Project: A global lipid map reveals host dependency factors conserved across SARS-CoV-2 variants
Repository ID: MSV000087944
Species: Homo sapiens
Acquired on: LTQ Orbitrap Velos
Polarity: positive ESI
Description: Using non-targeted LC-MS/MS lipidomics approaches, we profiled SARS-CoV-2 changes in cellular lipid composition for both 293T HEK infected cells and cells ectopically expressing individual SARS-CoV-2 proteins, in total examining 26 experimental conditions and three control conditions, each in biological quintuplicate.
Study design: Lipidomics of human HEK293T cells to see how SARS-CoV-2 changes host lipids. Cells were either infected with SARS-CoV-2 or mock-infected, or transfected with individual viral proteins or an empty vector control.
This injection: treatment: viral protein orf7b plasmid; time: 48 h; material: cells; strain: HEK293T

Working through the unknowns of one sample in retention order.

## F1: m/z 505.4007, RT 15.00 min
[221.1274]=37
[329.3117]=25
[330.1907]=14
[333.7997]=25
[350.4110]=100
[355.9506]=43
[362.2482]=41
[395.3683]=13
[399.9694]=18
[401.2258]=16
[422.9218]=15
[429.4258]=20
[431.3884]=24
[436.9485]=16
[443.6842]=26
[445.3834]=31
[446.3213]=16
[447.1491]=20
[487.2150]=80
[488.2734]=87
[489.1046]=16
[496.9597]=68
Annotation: Ion formula probably C30H53N2O4+. This scan alone may not settle the call. Much of the strong signal is not assigned to this ion.

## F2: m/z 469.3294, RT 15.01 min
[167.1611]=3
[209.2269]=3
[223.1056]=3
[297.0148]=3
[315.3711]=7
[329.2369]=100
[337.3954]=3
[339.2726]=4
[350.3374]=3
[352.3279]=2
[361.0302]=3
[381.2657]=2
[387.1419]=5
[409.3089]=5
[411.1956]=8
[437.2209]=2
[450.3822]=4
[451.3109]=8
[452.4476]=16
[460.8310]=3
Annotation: Ion formula probably C28H46NaO4+. Another ion of the same compound would help confirm this. Much of the strong signal is not assigned to this ion.

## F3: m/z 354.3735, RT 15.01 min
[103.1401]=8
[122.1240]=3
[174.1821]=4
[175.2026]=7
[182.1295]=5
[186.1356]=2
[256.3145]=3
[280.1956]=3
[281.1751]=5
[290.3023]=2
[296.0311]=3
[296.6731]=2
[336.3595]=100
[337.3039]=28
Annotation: Ion formula probably C23H48NO+. This scan alone may not settle the call.

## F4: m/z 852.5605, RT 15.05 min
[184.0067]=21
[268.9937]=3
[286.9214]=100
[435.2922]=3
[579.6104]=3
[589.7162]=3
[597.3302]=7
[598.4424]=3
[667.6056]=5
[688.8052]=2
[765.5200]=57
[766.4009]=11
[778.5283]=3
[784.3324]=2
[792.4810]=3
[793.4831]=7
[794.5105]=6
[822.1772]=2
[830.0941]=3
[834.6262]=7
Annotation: Ion formula probably C48H79NNaO10+. Another ion of the same compound would help confirm this. Much of the strong signal is not assigned to this ion.

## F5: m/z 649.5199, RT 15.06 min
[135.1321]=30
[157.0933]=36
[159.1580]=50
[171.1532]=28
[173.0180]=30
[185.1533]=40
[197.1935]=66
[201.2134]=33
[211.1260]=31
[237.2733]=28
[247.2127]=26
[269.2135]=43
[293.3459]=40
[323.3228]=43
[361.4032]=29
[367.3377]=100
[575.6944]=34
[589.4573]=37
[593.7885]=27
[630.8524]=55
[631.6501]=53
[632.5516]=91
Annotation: Ion formula probably C43H69O4+. Much of the strong signal is not assigned to this ion.

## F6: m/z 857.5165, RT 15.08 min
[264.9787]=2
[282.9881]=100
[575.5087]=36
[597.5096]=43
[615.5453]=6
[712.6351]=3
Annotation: Ion formula probably C43H79NaO13P+.

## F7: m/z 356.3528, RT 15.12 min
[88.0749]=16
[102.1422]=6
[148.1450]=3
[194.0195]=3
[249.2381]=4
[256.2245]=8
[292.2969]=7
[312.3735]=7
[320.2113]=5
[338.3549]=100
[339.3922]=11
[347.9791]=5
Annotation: The ion is C22H46NO2+. Much of the strong signal is not assigned to this ion.

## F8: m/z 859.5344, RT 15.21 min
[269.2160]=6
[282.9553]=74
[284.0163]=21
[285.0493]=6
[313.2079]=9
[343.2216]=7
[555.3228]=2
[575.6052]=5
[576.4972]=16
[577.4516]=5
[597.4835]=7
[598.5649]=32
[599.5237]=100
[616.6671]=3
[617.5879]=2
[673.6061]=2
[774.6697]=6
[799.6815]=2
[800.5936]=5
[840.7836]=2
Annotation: Ion formula probably C50H76NaO10+. This scan alone may not settle the call.

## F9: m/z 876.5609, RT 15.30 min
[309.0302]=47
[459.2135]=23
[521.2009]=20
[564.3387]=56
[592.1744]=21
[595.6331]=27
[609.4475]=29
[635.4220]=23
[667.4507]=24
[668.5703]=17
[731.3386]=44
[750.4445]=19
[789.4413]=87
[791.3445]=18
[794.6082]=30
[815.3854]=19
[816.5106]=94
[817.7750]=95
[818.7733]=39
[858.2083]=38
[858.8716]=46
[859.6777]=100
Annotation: Ion formula probably C45H83NO13P+.

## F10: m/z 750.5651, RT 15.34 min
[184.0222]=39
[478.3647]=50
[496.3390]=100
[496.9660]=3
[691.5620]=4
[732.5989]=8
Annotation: Ion formula probably C40H81NO9P+. This scan alone may not settle the call.

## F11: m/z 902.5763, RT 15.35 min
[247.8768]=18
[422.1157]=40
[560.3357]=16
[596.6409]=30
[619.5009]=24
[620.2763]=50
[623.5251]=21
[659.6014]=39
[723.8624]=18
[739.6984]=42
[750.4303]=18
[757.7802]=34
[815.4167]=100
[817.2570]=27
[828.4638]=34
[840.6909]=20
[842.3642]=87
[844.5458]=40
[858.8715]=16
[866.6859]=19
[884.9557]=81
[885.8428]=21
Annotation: Ion formula probably C47H85NO13P+. Much of the strong signal is not assigned to this ion.

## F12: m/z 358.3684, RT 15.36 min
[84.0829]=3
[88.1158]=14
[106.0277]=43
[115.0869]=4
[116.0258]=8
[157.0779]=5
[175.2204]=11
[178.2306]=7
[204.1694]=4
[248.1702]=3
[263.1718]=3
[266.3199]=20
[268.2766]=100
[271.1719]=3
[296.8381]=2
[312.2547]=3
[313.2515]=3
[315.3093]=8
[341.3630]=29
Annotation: The ion is C22H48NO2+.

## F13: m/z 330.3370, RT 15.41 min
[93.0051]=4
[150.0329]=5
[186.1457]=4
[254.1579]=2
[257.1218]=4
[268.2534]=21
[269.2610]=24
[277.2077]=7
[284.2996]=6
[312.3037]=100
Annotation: The ion is C20H44NO2+. This scan alone may not settle the call.
Possible structures for C20H40O2 [M+NH4]+ (probability): eicosanoate, CCCCCCCCCCCCCCCCCCCC(=O)O, p=0.29; ethyl stearate, CCCCCCCCCCCCCCCCCC(=O)OCC, p=0.05; Decyl decanoate, CCCCCCCCCCOC(=O)CCCCCCCCC, p=0.03; not listed, p=0.63

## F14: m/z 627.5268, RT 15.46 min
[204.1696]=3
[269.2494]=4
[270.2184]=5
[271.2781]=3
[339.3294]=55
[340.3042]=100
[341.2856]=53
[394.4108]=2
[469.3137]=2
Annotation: Ion formula probably C41H69O4+. The selected precursor is its M+2 isotope peak.

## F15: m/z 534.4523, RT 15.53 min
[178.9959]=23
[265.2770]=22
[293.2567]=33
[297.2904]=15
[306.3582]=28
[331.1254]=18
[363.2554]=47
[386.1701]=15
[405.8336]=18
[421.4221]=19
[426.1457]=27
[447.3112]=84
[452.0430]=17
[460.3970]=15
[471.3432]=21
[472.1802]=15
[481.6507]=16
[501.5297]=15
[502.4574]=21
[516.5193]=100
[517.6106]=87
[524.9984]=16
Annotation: Ion formula probably C33H60NO4+. Much of the strong signal is not assigned to this ion.

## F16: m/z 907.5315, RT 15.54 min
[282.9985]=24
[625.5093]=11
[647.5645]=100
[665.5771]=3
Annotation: The ion is C47H81NaO13P+. This scan alone may not settle the call.

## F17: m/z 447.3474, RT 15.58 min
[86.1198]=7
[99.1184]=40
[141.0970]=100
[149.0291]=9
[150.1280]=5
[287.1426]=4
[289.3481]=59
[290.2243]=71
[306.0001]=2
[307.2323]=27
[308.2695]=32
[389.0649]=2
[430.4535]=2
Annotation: Ion formula probably C28H47O4+. This scan alone may not settle the call. Much of the strong signal is not assigned to this ion.

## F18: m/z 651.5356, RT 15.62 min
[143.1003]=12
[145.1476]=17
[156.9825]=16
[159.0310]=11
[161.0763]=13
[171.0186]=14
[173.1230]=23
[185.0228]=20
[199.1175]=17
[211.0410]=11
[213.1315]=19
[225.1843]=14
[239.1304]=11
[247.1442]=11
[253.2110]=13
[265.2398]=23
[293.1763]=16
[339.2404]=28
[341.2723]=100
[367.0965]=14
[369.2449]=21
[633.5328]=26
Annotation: The ion is C43H71O4+. This scan alone may not settle the call. Much of the strong signal is not assigned to this ion.

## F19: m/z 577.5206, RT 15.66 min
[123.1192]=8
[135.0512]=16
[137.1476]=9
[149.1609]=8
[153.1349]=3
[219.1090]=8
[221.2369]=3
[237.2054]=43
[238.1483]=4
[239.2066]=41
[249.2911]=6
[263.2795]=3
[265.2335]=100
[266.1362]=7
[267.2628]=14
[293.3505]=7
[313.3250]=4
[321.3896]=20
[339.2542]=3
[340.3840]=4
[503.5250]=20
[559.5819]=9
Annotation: The ion is C37H69O4+. This scan alone may not settle the call. Much of the strong signal is not assigned to this ion.

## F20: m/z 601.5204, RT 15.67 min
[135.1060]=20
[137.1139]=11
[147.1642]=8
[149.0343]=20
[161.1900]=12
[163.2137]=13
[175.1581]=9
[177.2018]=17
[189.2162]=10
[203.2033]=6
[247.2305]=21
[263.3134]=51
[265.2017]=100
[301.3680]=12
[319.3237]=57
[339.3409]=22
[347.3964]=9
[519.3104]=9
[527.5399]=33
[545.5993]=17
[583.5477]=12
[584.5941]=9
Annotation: Ion formula probably C39H69O4+. This scan alone may not settle the call. Much of the strong signal is not assigned to this ion.

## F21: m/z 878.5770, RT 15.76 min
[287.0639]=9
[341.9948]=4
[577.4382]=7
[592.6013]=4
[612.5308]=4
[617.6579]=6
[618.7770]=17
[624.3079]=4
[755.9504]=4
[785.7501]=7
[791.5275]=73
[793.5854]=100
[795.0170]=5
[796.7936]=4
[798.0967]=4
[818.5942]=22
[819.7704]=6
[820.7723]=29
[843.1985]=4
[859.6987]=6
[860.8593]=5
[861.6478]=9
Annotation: Ion formula probably C45H85NO13P+. This scan alone may not settle the call.
Peak assignments: 577.4382: C35H62O4P+

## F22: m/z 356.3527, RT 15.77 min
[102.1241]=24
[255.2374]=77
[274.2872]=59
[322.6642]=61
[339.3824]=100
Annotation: The ion is C22H46NO2+. Much of the strong signal is not assigned to this ion.
